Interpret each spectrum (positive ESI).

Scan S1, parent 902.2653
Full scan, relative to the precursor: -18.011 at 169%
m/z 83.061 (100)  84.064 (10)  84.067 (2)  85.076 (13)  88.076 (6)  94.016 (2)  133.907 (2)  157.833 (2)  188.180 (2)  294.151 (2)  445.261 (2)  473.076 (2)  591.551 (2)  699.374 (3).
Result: Low-mass fragments fit 88.076 C4H10NO+, 85.076 C4H9N2+, 83.061 C4H7N2+. Formula: undetermined. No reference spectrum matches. It comes off at 885 s. CE 30.

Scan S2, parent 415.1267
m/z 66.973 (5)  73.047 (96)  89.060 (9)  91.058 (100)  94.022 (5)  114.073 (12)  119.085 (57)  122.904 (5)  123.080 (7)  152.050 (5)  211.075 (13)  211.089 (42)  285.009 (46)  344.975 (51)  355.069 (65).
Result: Reads as siloxane background ion. It comes off at 885 s. CE 30.

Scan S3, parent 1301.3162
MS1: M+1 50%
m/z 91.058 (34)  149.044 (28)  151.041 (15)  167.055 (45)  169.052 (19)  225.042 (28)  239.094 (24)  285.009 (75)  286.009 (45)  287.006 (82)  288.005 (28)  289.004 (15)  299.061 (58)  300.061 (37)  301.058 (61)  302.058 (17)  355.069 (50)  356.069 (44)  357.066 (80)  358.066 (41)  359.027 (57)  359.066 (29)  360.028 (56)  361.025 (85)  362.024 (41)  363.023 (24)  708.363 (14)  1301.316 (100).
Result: Low-mass fragments fit 149.044 C5H9O5+. Formula: undetermined. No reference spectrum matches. It comes off at 886 s. CE 30.

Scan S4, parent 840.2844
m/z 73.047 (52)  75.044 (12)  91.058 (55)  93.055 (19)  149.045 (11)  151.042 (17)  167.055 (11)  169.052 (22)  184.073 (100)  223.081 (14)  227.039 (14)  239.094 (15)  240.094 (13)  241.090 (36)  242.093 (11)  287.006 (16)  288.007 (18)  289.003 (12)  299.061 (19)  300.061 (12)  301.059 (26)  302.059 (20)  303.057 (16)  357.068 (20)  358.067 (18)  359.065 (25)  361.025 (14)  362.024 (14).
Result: Low-mass fragments fit 149.045 C5H9O5+, 93.055 C3H9O3+, 75.044 C3H7O2+. Formula: undetermined. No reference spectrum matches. It comes off at 887 s. CE 30.

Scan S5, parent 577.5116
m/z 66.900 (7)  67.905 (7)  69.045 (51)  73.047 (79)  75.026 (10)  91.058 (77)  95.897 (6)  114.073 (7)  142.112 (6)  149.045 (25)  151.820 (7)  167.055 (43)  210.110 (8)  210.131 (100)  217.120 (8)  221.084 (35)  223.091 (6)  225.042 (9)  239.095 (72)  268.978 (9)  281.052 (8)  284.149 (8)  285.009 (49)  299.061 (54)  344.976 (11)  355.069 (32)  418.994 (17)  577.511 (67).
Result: Low-mass fragments fit 149.045 C5H9O5+, 69.045 C3H5N2+. Formula: undetermined. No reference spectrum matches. It comes off at 887 s. CE 30.

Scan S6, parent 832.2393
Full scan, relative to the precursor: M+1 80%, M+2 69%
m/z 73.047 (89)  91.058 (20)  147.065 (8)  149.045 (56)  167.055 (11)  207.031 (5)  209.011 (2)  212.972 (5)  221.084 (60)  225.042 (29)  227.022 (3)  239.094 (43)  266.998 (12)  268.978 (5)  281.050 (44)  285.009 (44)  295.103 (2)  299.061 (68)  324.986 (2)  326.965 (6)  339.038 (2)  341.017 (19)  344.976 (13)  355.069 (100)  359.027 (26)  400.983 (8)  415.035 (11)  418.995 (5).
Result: Low-mass fragments fit 149.045 C5H9O5+, 147.065 C6H11O4+. Formula: undetermined. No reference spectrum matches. It comes off at 887 s. CE 30.

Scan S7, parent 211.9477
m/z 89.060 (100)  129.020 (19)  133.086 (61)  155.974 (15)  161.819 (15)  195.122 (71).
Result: Formula: undetermined. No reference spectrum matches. The spectrum may be mixed. It comes off at 888 s. CE 30.

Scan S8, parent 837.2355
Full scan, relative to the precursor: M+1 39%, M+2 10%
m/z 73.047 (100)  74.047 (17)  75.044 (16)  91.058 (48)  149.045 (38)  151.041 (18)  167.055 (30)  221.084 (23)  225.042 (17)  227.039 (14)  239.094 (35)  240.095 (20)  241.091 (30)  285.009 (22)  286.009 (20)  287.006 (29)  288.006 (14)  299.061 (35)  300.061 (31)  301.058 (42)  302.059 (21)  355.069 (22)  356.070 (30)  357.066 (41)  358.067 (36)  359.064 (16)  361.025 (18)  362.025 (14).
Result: Low-mass fragments fit 149.045 C5H9O5+, 75.044 C3H7O2+. Formula: undetermined. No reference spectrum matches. It comes off at 892 s. CE 30.

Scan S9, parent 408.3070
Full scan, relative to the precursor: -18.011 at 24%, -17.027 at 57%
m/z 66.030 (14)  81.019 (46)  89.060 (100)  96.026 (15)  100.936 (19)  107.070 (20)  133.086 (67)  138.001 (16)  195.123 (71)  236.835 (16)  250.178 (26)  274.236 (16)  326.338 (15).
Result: Low-mass fragments fit 133.086 C6H13O3+, 107.070 C4H11O3+, 89.060 C4H9O2+. Formula: undetermined. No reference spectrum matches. It comes off at 894 s. CE 30.

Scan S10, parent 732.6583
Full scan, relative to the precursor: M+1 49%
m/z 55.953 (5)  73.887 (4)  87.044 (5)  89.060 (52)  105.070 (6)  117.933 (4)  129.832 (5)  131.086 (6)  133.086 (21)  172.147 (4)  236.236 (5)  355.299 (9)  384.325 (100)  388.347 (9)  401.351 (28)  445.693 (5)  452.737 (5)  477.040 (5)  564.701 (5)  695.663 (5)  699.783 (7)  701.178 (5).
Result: Low-mass fragments fit 133.086 C6H13O3+, 131.086 C10H11+, 105.070 C8H9+, 89.060 C4H9O2+, 87.044 C4H7O2+. Formula: undetermined. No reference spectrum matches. It comes off at 897 s. CE 30.

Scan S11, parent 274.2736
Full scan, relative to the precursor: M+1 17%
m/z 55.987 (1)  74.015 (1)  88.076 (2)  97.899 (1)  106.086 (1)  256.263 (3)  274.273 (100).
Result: Ion formula C16H36NO2+; adduct and structure open. It comes off at 898 s. CE 30.

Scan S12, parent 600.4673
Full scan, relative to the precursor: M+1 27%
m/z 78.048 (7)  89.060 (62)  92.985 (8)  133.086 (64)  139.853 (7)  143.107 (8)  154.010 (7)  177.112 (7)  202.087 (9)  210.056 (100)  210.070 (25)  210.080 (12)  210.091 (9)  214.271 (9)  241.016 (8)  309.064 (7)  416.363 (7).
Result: Ion formula C30H66NO10+; adduct and structure open. A better scan would help confirm this. It comes off at 898 s. CE 30.

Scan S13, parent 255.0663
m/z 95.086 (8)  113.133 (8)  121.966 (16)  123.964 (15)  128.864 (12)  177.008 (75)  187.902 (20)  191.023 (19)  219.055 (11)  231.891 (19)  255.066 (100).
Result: Formula: undetermined. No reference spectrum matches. It comes off at 899 s. CE 30.

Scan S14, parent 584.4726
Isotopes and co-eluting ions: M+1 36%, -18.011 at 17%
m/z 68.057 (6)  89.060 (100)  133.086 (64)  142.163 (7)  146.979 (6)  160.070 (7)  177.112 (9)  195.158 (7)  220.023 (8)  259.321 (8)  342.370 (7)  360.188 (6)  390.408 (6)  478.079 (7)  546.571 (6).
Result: Tentatively CCCCCCCCCCCCCCOCCOCCOCCOCCOCCOCCOCCOCCO or a related isomer (C30H62O9, [M+NH4]+). It comes off at 900 s. CE 30.
Possible structures for C30H62O9 [M+NH4]+ (probability): CCCCCCCCCCCCCCOCCOCCOCCOCCOCCOCCOCCOCCO 44%; not listed 56%
Peak assignments: m/z 89.060 C4H9O2+; m/z 133.086 C6H13O3+; m/z 177.112 C8H17O4+

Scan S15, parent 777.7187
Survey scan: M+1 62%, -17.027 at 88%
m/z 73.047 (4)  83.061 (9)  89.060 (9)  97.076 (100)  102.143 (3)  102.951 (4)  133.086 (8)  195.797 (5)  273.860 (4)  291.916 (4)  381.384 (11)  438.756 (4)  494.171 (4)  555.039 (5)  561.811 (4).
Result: Low-mass fragments fit 133.086 C6H13O3+, 97.076 C5H9N2+, 89.060 C4H9O2+, 83.061 C4H7N2+. Formula: undetermined. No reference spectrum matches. It comes off at 900 s. CE 30.

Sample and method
MS platform: Thermo Q Exactive HF-X Orbitrap
Run type: pooled QC
Method: reversed phase C30, polarity switching
This injection: chromatography: Reversed phase; Thermo Accucore C30 (150 x 2.1 mm, 2.6 µm); sample source: Plasma VLDL Fraction; sec fraction: QC Pool
Study: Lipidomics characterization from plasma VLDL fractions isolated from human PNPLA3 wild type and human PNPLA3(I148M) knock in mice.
